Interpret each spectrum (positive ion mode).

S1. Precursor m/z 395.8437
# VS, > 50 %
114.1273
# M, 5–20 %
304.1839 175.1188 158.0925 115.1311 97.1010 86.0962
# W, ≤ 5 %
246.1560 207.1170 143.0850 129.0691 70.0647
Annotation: Small ions: 114.1273 C7H16N+, 97.1010 C7H13+, 86.0962 C5H12N+. RT = 15.9 min

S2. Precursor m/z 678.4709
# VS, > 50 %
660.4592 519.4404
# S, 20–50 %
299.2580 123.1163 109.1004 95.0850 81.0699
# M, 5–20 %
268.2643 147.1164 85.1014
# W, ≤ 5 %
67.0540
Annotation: Mass differences fit H2O to 660.4592. Small ions: 147.1164 C11H15+, 123.1163 C9H15+, 109.1004 C8H13+, 95.0850 C7H11+, 85.1014 C6H13+, 81.0699 C6H9+. Candidate ion formulas, none certain: C42H64NO6+ 0.56. Top candidate: [M+H]+ of C42H63NO6. RT = 16.4 min

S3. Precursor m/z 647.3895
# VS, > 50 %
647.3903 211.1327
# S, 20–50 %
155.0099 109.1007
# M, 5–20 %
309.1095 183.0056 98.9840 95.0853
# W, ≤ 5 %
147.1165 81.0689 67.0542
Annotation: Small ions: 109.1007 C8H13+, 95.0853 C7H11+. Candidate ion formulas, none certain: C38H56NaO7+ 0.11. RT = 17.3 min

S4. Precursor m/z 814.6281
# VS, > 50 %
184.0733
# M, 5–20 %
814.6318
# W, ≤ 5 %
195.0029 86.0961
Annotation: Likely the lipid PC 38:2 (C46H88NO8P, [M+H]+). Confidence 0.90. RT = 17.3 min

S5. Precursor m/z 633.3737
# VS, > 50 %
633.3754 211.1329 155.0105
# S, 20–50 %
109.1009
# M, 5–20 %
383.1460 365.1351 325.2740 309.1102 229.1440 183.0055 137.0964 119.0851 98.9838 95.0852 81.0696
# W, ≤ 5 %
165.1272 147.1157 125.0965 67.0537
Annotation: Small ions: 137.0964 C9H13O+, 119.0851 C9H11+, 109.1009 C8H13+, 95.0852 C7H11+, 81.0696 C6H9+. Candidate ion formulas, none certain: C37H54NaO7+ 0.11. RT = 16.5 min

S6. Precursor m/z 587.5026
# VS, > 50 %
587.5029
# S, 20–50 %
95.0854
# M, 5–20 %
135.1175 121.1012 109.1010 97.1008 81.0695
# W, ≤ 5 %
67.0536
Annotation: Small ions: 135.1175 C10H15+, 121.1012 C9H13+, 109.1010 C8H13+, 97.1008 C7H13+, 95.0854 C7H11+, 81.0695 C6H9+, 67.0536 C5H7+. Candidate ion formulas, none certain: C38H67O4+ 0.87. Top candidate: [M+H]+ of C38H66O4. RT = 16.9 min

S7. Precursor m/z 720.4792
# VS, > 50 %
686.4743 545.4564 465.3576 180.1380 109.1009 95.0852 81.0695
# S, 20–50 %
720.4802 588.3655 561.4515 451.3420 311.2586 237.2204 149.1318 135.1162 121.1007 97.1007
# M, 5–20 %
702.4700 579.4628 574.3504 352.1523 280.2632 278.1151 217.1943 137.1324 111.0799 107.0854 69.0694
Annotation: Mass differences fit H2O to 702.4700, C2H8NO4P to 579.4628. Fragment formulas: 545.4564 C35H61O4+, 465.3576 C28H49O5+, 180.1380 C11H18NO+, 109.1009 C8H13+, 95.0852 C7H11+, 81.0695 C6H9+. Likely the lipid PS 31:1 (C37H70NO10P, [M+H]+). Confidence 0.71. RT = 16.8 min

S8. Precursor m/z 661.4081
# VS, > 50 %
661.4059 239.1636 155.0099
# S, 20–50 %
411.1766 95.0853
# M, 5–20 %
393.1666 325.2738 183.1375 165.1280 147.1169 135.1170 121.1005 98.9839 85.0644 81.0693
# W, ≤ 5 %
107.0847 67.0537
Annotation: Small ions: 165.1280 C11H17O+, 147.1169 C11H15+, 135.1170 C10H15+, 121.1005 C9H13+, 107.0847 C8H11+, 95.0853 C7H11+, 81.0693 C6H9+. Candidate ion formulas, none certain: C34H62O10P+ 0.21. RT = 17.0 min

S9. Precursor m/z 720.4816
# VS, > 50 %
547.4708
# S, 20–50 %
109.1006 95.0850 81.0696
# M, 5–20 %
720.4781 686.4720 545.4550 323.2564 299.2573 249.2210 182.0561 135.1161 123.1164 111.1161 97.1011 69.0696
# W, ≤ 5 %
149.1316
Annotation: Small ions: 135.1161 C10H15+, 123.1164 C9H15+, 111.1161 C8H15+, 109.1006 C8H13+, 97.1011 C7H13+, 95.0850 C7H11+, 81.0696 C6H9+, 69.0696 C5H9+. Candidate ion formulas, none certain: C37H71NO10P+ 0.44; C44H66NO7+ 0.08. RT = 16.4 min

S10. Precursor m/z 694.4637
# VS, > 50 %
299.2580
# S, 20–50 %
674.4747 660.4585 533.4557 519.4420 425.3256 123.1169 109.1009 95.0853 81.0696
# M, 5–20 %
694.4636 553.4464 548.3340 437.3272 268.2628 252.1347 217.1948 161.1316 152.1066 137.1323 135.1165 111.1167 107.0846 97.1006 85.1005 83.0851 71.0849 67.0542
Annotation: Mass differences fit C2H8NO4P to 553.4464. Small ions: 137.1323 C10H17+, 123.1169 C9H15+, 109.1009 C8H13+, 97.1006 C7H13+, 95.0853 C7H11+, 85.1005 C6H13+, 83.0851 C6H11+, 81.0696 C6H9+. Candidate ion formulas, none certain: C35H69NO10P+ 0.19. RT = 16.8 min

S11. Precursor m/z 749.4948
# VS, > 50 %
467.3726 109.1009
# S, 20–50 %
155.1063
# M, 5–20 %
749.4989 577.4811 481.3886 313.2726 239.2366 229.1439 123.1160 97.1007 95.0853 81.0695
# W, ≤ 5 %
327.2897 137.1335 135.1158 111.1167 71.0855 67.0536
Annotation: Small ions: 123.1160 C9H15+, 109.1009 C8H13+, 97.1007 C7H13+, 95.0853 C7H11+, 81.0695 C6H9+. RT = 17.3 min

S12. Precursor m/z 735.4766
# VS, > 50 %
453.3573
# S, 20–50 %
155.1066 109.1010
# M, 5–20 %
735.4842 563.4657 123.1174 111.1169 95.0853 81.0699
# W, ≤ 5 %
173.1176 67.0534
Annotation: Small ions: 123.1174 C9H15+, 111.1169 C8H15+, 109.1010 C8H13+, 95.0853 C7H11+, 81.0699 C6H9+. Candidate ion formulas, none certain: C45H68O6P+ 0.10. RT = 16.5 min

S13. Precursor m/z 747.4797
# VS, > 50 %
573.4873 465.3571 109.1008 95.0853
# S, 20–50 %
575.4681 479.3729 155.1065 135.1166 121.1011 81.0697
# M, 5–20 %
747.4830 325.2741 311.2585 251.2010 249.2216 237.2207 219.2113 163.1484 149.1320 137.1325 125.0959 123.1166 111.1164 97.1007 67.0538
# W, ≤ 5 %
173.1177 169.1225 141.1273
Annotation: Small ions: 135.1166 C10H15+, 123.1166 C9H15+, 121.1011 C9H13+, 111.1164 C8H15+, 109.1008 C8H13+, 97.1007 C7H13+, 95.0853 C7H11+, 81.0697 C6H9+. RT = 16.4 min

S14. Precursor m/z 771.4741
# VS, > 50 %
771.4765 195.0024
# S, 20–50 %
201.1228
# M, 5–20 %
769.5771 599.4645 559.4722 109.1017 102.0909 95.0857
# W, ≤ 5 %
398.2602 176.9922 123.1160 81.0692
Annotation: Small ions: 109.1017 C8H13+, 95.0857 C7H11+. RT = 16.2 min

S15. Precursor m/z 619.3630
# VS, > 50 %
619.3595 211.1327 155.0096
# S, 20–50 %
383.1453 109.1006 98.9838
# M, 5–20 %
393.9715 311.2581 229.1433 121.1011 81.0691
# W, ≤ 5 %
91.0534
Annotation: Small ions: 121.1011 C9H13+, 109.1006 C8H13+, 81.0691 C6H9+. RT = 16.3 min

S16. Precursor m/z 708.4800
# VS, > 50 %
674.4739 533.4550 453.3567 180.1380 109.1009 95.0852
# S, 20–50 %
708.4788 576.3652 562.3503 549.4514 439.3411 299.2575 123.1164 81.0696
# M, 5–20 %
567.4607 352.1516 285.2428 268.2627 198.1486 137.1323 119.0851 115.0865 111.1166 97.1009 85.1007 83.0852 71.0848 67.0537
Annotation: Mass differences fit C2H8NO4P to 567.4607. Assigned ions: 533.4550 C34H61O4+, 95.0852 C7H11+. Tentatively the lipid PE 31:1;O2 (C36H70NO10P, [M+H]+). Confidence 0.50. RT = 17.1 min

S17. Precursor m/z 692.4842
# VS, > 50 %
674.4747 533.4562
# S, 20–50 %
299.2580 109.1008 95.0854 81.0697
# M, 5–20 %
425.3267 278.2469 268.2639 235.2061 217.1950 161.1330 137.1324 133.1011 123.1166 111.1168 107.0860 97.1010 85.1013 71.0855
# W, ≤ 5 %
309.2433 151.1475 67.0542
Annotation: Mass differences fit H2O to 674.4747. Candidate ion formulas, none certain: C36H71NO9P+ 0.52; C43H66NO6+ 0.24; C38H66N3O8+ 0.17. Top candidate: [M+H]+ of C36H70NO9P. Assuming C36H71NO9P+: fragment formulas: 674.4747 C36H69NO8P+, 533.4562 C34H61O4+, 299.2580 C18H35O3+, 109.1008 C8H13+, 95.0854 C7H11+, 81.0697 C6H9+. RT = 16.9 min

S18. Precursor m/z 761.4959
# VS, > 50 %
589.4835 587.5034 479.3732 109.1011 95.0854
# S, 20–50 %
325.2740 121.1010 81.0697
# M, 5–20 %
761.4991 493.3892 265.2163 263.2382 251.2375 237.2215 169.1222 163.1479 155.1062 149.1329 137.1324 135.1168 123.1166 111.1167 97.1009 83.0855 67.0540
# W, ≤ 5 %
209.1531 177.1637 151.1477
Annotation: Tentative composition C40H74O11P+. RT = 16.9 min

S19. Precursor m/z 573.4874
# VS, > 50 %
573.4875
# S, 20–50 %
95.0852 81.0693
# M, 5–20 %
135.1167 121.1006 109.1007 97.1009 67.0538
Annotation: Small ions: 135.1167 C10H15+, 121.1006 C9H13+, 109.1007 C8H13+, 97.1009 C7H13+, 95.0852 C7H11+, 81.0693 C6H9+, 67.0538 C5H7+. Candidate ion formulas, none certain: C37H65O4+ 0.86. Top candidate: [M+H]+ of C37H64O4. RT = 16.4 min

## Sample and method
Organism or sample type: Pleionea
Mass spectrometer: impact II
Preparation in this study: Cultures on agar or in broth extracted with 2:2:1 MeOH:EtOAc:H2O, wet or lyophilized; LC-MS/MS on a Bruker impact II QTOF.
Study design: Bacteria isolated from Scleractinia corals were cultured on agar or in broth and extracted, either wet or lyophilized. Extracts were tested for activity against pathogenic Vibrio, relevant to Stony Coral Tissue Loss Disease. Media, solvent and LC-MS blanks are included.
Run details: strain: CnH1-48; medium: agar; extract: Lyophilized
Study: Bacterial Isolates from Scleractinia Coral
